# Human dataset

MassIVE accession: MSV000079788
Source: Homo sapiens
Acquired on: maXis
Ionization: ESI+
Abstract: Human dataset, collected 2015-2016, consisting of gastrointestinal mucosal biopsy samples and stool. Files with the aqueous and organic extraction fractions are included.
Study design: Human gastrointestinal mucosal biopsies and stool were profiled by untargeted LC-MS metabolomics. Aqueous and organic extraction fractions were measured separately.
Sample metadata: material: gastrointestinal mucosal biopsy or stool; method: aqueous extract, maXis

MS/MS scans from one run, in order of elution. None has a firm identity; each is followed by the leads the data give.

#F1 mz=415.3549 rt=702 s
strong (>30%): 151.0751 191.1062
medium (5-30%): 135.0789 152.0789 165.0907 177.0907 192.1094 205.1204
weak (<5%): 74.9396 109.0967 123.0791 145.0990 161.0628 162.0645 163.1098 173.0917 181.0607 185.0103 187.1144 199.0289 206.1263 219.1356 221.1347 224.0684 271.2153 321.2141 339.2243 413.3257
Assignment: Tentative formulas, best first: C28H47O2+ (score 0.43, explains 40%). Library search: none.

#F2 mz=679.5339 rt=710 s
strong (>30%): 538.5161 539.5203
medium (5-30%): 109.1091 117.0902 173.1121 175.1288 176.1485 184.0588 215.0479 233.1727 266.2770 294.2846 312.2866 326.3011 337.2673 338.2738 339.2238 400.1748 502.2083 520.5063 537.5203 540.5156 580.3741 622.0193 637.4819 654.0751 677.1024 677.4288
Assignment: Neutral losses: C2H8NO4P to 538.5161. The ion is C36H76N2O7P+. A better scan would help confirm this.

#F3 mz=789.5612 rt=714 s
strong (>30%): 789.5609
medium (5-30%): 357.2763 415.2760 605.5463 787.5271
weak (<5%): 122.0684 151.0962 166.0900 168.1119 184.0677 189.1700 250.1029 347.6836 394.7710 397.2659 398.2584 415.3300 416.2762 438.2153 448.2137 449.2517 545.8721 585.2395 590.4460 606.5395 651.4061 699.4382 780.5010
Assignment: The ion is C48H78NaO7+. This ion alone may not settle the call.

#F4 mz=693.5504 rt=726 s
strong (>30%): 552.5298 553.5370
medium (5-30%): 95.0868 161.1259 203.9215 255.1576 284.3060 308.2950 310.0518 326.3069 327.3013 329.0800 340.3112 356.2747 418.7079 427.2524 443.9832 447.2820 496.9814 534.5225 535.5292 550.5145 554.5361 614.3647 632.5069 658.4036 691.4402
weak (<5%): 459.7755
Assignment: Best ion formula, uncertain: C37H78N2O7P+. A better scan would help confirm this.

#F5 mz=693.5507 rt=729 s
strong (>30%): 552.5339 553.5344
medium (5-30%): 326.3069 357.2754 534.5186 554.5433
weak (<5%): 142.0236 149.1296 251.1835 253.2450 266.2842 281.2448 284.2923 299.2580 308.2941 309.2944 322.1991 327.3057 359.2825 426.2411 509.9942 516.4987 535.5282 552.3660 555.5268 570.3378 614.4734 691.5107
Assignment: Neutral losses: C2H8NO4P to 552.5339. Main product ions: 552.5339 C35H70NO3+, 357.2754 C19H37N2O4+, 266.2842 C18H36N+. Likely the lipid PE-Cer 35:0;O3 (C37H77N2O7P, [M+H]+). Confidence 0.89.

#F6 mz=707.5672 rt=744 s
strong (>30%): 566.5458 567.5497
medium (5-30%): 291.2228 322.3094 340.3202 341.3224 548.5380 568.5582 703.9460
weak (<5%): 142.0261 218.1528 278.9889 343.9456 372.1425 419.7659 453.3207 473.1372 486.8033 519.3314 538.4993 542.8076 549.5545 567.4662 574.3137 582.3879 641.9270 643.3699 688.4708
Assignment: Main product ions: 340.3202 C21H42NO2+, 322.3094 C21H40NO+. Best ion formula, uncertain: C38H80N2O7P+.

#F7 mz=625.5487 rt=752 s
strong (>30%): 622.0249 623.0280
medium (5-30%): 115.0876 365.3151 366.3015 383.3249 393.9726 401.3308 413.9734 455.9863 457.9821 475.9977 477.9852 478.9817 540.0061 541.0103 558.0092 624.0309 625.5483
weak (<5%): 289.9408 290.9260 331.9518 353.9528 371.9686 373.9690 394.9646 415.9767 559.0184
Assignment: Fragments: 383.3249 C22H43N2O3+, 365.3151 C22H41N2O2+. The ion is C37H73N2O5+. Some main peaks are unassigned, so the spectrum may be mixed.

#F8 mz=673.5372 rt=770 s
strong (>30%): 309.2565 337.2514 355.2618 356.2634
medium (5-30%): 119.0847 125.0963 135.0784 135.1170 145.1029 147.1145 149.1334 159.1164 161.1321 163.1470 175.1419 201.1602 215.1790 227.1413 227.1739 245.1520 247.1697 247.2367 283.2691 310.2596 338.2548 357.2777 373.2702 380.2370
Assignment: Best ion formula, uncertain: C42H73O6+. This ion alone may not settle the call. Confidence 0.51.

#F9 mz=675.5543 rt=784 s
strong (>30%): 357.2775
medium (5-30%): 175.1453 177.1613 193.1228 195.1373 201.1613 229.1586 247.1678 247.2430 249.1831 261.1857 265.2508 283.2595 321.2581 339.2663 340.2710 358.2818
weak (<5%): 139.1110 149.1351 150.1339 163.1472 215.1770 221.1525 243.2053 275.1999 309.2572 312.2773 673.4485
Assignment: Fragments: 357.2775 C24H37O2+, 321.2581 C24H33+, 261.1857 C17H25O2+. Likely formula C42H74O6 ([M+H]+, ion C42H75O6+). Confidence 0.86.
Ranked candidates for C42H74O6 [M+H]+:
CCCCCCC(O)CCCCCCCCCCC(=O)OC1CCC2(C)C(CCC3C2CC(O)C2(C)C(C(C)CCC(=O)O)CCC32)C1 (in silico) 8%
CCCCCCC(O)CCCCCCCCCCC(=O)OC1CCC2(C)C(C1)CC(O)C1C2CCC2(C)C(C(C)CCC(=O)O)CCC12 (in silico) 6%
other 86%

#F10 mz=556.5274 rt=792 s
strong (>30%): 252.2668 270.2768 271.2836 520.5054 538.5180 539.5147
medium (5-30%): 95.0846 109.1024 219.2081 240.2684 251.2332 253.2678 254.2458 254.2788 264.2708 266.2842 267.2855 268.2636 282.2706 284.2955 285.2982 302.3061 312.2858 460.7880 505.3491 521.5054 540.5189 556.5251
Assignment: Neutral losses: H2O to 538.5180. The ion is C34H70NO4+. A better scan would help confirm this.

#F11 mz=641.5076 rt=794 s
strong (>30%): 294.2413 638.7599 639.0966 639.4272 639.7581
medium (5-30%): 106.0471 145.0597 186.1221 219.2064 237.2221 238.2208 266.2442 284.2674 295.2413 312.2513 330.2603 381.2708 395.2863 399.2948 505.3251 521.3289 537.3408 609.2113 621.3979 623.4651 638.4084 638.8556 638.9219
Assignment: The ion is C36H69N2O7+. A better scan would help confirm this. Some main peaks are unassigned, so the spectrum may be mixed.

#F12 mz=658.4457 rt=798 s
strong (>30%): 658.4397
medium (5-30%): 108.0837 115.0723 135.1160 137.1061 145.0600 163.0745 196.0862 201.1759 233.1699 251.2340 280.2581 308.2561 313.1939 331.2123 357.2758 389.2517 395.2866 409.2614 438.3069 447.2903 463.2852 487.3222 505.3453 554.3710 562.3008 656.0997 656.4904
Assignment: Low-mass fragments fit 145.0600 C5H9N2O3+, 135.1160 C10H15+. Formula: undetermined. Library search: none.

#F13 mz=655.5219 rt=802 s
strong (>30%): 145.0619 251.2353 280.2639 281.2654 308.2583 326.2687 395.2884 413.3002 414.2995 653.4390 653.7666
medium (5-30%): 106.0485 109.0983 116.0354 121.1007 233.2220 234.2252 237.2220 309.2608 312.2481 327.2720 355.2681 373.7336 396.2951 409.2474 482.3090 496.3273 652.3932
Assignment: The ion is C37H71N2O7+. A better scan would help confirm this.

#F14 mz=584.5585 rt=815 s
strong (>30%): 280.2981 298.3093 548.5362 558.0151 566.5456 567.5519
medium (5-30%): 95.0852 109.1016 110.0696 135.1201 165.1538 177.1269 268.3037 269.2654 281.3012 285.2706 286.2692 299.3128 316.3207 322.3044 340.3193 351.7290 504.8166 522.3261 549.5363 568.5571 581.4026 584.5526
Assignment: The ion is C36H74NO4+. A better scan would help confirm this.

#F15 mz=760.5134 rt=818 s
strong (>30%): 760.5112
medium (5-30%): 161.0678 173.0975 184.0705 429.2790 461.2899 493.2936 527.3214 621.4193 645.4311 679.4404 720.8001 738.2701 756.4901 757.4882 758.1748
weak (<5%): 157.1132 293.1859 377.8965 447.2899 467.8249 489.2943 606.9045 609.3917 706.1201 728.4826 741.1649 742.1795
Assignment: Best ion formula, uncertain: C40H75NO10P+. A better scan would help confirm this.

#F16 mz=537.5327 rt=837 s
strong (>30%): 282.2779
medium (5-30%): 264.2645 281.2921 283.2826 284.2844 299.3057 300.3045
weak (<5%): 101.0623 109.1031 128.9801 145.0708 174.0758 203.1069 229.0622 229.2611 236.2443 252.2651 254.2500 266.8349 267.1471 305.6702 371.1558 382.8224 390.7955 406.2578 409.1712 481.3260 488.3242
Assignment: The ion is C34H69N2O2+. A better scan would help confirm this. Confidence 0.92.
Ranked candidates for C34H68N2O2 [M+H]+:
N-(1-amino-3-hydroxyoctadec-4-en-2-yl)hexadecanamide, CCCCCCCCCCCCCC=CC(O)C(CN)NC(=O)CCCCCCCCCCCCCCC 6%
N-[2-(hexadecanoylamino)ethyl]hexadecanamide, CCCCCCCCCCCCCCCC(=O)NCCNC(=O)CCCCCCCCCCCCCCC 5%
other 89%

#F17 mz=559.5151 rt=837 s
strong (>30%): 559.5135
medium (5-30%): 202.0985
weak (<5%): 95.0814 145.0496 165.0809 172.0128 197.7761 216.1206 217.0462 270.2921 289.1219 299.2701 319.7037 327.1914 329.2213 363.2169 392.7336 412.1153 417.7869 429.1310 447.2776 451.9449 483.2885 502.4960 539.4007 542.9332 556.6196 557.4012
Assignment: The ion is C34H68N2NaO2+. This ion alone may not settle the call.

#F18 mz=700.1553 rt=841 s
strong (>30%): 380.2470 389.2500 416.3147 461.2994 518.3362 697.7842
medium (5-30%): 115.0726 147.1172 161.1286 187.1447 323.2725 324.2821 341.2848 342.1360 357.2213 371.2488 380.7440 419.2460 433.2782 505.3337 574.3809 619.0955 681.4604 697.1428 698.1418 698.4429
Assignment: Low-mass fragments fit 161.1286 C7H17N2O2+, 147.1172 C11H15+. Formula: undetermined. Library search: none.

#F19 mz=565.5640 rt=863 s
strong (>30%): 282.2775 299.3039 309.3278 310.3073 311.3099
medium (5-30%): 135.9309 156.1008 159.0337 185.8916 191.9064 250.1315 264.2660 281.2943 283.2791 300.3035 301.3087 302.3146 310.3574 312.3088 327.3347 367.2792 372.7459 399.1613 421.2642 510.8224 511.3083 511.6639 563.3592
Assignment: Fragment formulas: 281.2943 C18H37N2+, 156.1008 C8H14NO2+. Likely formula C36H72N2O2 ([M+H]+, ion C36H73N2O2+).
